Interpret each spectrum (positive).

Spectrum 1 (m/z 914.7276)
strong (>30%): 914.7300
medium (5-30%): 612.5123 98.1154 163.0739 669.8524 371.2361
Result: Ion formula probably C58H98NaO6+. What was isolated is the M+1 isotope of that ion. The spectrum may be mixed. Elutes at 20.7 min. CE 30.

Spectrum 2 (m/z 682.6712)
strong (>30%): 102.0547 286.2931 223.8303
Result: Ion formula probably C43H88NO4+. Some main peaks are unassigned, so the spectrum may be mixed. Elutes at 20.6 min. CE 30.

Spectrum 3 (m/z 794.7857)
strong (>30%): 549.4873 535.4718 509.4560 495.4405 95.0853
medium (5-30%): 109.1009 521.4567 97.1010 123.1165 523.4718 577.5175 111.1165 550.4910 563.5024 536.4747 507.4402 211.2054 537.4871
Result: Fragments with one fitting formula: 109.1009 C8H13+, 97.1010 C7H13+, 95.0853 C7H11+. No formula scored well. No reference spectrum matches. The spectrum may be mixed. Elutes at 20.7 min. CE 30.

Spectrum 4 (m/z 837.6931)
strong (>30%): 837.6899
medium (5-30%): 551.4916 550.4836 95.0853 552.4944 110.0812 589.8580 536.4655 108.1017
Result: The ion is C52H94NaO6+. A better scan would help confirm this. The spectrum may be mixed. Elutes at 20.7 min. CE 30.

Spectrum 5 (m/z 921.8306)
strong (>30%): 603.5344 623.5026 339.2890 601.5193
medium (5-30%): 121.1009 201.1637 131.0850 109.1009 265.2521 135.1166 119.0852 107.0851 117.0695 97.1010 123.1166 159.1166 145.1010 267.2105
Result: Ion formula probably C57H110NO7+. The spectrum may be mixed. Elutes at 20.7 min. CE 30.

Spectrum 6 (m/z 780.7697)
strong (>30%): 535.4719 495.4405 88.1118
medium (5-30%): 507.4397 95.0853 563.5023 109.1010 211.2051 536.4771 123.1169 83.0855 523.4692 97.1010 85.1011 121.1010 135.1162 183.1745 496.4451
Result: Fragments with one fitting formula: 109.1010 C8H13+, 95.0853 C7H11+, 88.1118 C5H14N+. No formula scored well. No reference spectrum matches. The spectrum may be mixed. Elutes at 20.7 min. CE 30.

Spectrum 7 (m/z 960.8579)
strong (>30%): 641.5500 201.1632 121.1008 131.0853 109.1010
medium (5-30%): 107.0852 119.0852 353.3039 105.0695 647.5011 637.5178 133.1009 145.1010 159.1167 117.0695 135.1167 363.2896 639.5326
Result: Fragments with one fitting formula: 131.0853 C10H11+, 121.1008 C9H13+, 109.1010 C8H13+. No formula scored well. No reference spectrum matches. The spectrum may be mixed. Elutes at 20.7 min. CE 30.

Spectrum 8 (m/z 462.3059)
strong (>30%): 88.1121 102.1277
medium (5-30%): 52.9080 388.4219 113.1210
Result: Fragments with one fitting formula: 102.1277 C6H16N+, 88.1121 C5H14N+. Candidate ion formulas, none certain: C23H44NO8+, score 0.45. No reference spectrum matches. Elutes at 20.7 min. CE 30.

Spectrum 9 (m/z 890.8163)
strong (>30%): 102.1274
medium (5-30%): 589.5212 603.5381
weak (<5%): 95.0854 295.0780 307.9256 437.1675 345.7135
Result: The ion is C56H108NO6+. Likely class: Glycerolipids. A better scan would help confirm this. (p = 0.95). Elutes at 20.7 min. CE 30.

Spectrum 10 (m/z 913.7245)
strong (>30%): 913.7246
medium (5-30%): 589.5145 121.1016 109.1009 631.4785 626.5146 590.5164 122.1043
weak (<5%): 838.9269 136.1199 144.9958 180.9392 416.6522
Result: Ion formula probably C58H98NaO6+. A better scan would help confirm this. Elutes at 20.6 min. CE 30.

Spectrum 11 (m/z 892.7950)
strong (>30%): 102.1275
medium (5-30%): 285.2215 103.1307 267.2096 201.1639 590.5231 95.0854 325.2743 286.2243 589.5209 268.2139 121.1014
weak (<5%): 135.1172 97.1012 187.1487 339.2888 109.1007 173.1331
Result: Fragments with one fitting formula: 102.1275 C6H16N+, 95.0854 C7H11+. No formula scored well. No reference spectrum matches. The spectrum may be mixed. Elutes at 20.6 min. CE 30.

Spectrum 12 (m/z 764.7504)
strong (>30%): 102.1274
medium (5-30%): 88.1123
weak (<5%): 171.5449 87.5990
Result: Ion formula probably C49H98NO4+. A better scan would help confirm this. (p = 0.70) The spectrum may be mixed. Elutes at 20.7 min. CE 30.

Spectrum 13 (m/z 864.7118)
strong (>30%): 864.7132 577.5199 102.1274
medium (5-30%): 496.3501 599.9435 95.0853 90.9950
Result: Fragments with one fitting formula: 102.1274 C6H16N+, 95.0853 C7H11+. No formula scored well. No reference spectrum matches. Elutes at 20.7 min. CE 30.

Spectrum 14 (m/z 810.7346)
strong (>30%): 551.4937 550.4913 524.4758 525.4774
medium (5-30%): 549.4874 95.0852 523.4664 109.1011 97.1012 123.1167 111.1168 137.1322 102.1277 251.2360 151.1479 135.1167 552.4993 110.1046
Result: Fragments with one fitting formula: 109.1011 C8H13+, 97.1012 C7H13+, 95.0852 C7H11+. No formula scored well. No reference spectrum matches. Elutes at 20.7 min. CE 30.

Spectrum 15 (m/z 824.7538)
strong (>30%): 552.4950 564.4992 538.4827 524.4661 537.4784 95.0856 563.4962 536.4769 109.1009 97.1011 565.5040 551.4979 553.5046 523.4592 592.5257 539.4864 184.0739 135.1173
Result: Fragments with one fitting formula: 109.1009 C8H13+, 97.1011 C7H13+, 95.0856 C7H11+. No formula scored well. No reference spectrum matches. Elutes at 20.7 min. CE 30.

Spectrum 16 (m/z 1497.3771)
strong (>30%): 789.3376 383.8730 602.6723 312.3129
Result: Likely siloxane background ion. A better scan would help confirm this. (p = 0.93). Elutes at 20.7 min. CE 30.

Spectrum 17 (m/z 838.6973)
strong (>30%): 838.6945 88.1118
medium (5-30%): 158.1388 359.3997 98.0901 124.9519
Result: Ion formula probably C52H94NaO6+. What was isolated is the M+1 isotope of that ion. Elutes at 20.7 min. CE 30.

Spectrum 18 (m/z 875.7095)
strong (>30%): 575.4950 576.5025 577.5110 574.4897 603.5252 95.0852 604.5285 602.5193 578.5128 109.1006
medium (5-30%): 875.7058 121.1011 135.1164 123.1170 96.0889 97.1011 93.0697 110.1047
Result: The ion is C55H96NaO6+. Another ion of the same compound would help confirm this. The spectrum may be mixed. Elutes at 20.7 min. CE 30.

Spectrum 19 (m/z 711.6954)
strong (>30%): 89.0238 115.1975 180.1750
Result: Ion formula probably C44H91N2O4+. Another ion of the same compound would help confirm this. (p = 0.70). Elutes at 20.7 min. CE 30.

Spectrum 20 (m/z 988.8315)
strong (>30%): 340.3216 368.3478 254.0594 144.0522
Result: Ion formula probably C62H111NNaO6+. Another ion of the same compound would help confirm this. Elutes at 20.7 min. CE 30.

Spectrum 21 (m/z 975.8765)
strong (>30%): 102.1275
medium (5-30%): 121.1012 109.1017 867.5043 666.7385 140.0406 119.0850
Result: Fragments with one fitting formula: 121.1012 C9H13+, 119.0850 C9H11+, 102.1275 C6H16N+. No formula scored well. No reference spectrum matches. The spectrum may be mixed. Elutes at 20.7 min. CE 30.

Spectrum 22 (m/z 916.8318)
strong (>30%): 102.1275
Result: Ion formula probably C58H110NO6+. (p = 0.68). Elutes at 20.7 min. CE 30.

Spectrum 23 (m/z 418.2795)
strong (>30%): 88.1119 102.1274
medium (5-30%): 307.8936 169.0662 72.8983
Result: Ion formula probably C21H40NO7+. A better scan would help confirm this. (p = 0.81). Elutes at 20.7 min. CE 30.

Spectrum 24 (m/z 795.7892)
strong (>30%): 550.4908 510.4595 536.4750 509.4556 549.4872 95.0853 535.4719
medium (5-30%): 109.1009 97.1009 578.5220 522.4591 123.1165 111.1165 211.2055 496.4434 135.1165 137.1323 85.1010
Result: Fragments with one fitting formula: 109.1009 C8H13+, 97.1009 C7H13+, 95.0853 C7H11+. No formula scored well. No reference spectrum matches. Elutes at 20.7 min. CE 30.

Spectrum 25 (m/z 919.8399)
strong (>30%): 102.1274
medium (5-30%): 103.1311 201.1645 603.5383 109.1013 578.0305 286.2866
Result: Ion formula probably C57H111N2O6+. Another ion of the same compound would help confirm this. (p = 0.65). Elutes at 20.7 min. CE 30.

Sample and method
Organism or sample type: Caenorhabditis elegans
Acquired on: Thermo Orbitrap ID-X Tribrid
Study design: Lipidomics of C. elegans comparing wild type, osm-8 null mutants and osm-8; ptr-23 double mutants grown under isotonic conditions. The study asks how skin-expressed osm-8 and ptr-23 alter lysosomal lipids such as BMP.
Material: whole worms (day 1 adults)
Time: day 1 adult
Medium: NGM plates with OP50, 51 mM NaCl
Method: positive mode lipidomics, C18
Genotype: wild type
Title: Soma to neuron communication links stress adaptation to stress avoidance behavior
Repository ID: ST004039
